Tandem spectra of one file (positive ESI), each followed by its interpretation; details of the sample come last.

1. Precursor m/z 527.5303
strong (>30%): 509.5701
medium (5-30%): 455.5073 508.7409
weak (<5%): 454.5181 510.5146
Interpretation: Likely inorganic or metal-containing ion. Eluted at 3957 s.

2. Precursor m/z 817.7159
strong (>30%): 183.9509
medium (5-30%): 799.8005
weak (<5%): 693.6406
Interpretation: Ion formula probably C47H98N2O6P+. Some main peaks are unassigned, so the spectrum may be mixed. Eluted at 3982 s.

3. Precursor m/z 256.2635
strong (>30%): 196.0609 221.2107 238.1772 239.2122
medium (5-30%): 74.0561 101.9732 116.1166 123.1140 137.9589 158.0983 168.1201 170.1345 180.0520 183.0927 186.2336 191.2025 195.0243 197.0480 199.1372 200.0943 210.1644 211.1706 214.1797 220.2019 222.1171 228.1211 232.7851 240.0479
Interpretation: Ion formula probably C16H34NO+. Eluted at 3991 s.

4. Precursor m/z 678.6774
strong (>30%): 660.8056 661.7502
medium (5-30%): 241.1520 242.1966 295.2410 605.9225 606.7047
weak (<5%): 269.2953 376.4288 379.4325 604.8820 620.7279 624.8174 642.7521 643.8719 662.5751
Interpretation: Ion formula probably C44H88NO3+. This scan alone may not settle the call. Some main peaks are unassigned, so the spectrum may be mixed. Eluted at 4026 s.

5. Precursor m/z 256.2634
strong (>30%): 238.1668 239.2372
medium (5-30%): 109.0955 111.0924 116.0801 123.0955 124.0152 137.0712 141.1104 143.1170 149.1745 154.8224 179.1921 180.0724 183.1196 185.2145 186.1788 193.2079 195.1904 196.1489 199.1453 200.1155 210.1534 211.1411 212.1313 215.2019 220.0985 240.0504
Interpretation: Ion formula C16H34NO+; adduct and structure open. Eluted at 4061 s.

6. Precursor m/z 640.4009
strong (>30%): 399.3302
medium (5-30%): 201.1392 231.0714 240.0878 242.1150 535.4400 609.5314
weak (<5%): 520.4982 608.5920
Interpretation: Ion formula C42H50N5O+; adduct and structure open. This scan alone may not settle the call. Eluted at 4067 s.

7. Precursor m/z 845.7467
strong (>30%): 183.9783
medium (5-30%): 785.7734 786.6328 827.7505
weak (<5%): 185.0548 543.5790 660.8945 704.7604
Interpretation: Ion formula probably C49H102N2O6P+. Eluted at 4075 s.

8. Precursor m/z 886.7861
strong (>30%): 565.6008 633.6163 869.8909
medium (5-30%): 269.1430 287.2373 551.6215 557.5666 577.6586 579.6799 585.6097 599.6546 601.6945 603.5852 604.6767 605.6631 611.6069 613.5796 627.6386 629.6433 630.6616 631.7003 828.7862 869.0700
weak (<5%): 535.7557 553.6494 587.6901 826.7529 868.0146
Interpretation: Ion formula probably C56H104NO6+. Eluted at 4260 s.

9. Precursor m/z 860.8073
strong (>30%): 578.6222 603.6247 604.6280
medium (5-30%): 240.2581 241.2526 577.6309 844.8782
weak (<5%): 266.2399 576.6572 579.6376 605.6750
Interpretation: Ion formula probably C55H106NO5+. Eluted at 4330 s.

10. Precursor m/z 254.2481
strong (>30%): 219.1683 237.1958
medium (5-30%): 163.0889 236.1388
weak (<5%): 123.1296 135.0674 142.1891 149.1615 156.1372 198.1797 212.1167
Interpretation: Ion formula C16H32NO+; adduct and structure open. This scan alone may not settle the call. Some main peaks are unassigned, so the spectrum may be mixed. Eluted at 4539 s.

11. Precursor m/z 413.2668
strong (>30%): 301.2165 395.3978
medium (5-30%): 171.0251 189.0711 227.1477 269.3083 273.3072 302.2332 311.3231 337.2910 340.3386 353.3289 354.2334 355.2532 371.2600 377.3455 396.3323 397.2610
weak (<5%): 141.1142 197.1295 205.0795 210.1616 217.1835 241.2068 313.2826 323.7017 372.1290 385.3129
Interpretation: Ion formula probably C24H38NaO4+. Eluted at 4541 s.

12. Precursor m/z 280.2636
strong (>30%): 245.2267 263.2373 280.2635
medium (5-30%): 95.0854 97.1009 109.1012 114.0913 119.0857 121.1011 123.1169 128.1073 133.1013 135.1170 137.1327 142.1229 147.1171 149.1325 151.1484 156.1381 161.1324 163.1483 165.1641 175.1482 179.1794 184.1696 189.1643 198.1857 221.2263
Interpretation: Ion C18H34NO+, likely [M+H]+ of C18H33NO; structure open. Eluted at 4563 s.
Peak assignments: 95.0854: C7H11+; 97.1009: C7H13+; 109.1012: C8H13+; 114.0913: C6H12NO+; 119.0857: C9H11+; 121.1011: C9H13+; 123.1169: C9H15+; 128.1073: C7H14NO+; 133.1013: C10H13+; 135.1170: C10H15+; 137.1327: C10H17+; 142.1229: C8H16NO+; 147.1171: C11H15+; 149.1325: C11H17+; 151.1484: C11H19+; 156.1381: C9H18NO+; 163.1483: C12H19+; 165.1641: C12H21+; 179.1794: C13H23+; 184.1696: C11H22NO+; 198.1857: C12H24NO+; 221.2263: C16H29+; 245.2267: C18H29+; 263.2373: C18H31O+; 280.2635: C18H34NO+ precursor

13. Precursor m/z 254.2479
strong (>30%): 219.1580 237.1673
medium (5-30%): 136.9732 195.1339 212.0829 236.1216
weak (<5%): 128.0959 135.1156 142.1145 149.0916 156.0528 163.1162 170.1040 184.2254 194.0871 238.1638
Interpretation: Ion formula C16H32NO+; adduct and structure open. This scan alone may not settle the call. Some main peaks are unassigned, so the spectrum may be mixed. Eluted at 4598 s.

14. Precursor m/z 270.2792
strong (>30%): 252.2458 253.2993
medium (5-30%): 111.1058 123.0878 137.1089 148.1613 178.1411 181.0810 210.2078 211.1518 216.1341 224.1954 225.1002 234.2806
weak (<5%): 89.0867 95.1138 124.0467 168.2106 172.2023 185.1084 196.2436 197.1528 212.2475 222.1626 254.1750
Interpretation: Ion formula probably C17H36NO+. Eluted at 4618 s.

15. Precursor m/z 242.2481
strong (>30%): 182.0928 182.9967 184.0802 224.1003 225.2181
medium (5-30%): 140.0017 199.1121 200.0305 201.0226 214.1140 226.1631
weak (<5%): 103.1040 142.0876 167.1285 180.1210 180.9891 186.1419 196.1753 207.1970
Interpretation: Ion formula probably C15H32NO+. Some main peaks are unassigned, so the spectrum may be mixed. Eluted at 4626 s.

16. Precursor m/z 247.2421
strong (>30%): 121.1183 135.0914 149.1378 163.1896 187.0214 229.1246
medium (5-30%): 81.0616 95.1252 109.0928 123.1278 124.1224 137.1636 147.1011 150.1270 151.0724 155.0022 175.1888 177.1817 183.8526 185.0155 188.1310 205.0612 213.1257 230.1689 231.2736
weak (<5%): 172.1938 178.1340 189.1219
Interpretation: Ion formula C18H31+; adduct and structure open. This scan alone may not settle the call. Some main peaks are unassigned, so the spectrum may be mixed. Eluted at 4627 s.

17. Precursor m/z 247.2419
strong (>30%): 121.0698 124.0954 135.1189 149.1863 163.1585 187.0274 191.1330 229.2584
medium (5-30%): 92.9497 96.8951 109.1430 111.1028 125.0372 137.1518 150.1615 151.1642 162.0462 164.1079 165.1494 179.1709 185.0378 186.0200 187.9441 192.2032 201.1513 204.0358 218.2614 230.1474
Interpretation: Ion formula C18H31+; adduct and structure open. May be an in-source fragment. Some main peaks are unassigned, so the spectrum may be mixed. Eluted at 4708 s.

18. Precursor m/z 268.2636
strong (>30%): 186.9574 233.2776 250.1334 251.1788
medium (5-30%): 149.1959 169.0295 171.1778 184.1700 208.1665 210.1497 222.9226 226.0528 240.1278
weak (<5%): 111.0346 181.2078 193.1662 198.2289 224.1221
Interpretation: Ion formula C17H34NO+; adduct and structure open. This scan alone may not settle the call. Some main peaks are unassigned, so the spectrum may be mixed. Eluted at 4785 s.

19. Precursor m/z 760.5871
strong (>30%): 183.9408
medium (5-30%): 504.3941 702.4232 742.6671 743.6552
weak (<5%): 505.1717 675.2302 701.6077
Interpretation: Ion formula probably C42H83NO8P+. Eluted at 5129 s.

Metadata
Organism: Homo sapiens
MS platform: LTQ Orbitrap Velos
Treatment: MERS-CoV delta16 mutant infection
Material: Calu-3 2B4 cells
Time: 24 hours
Method: lipidomics, positive mode
Data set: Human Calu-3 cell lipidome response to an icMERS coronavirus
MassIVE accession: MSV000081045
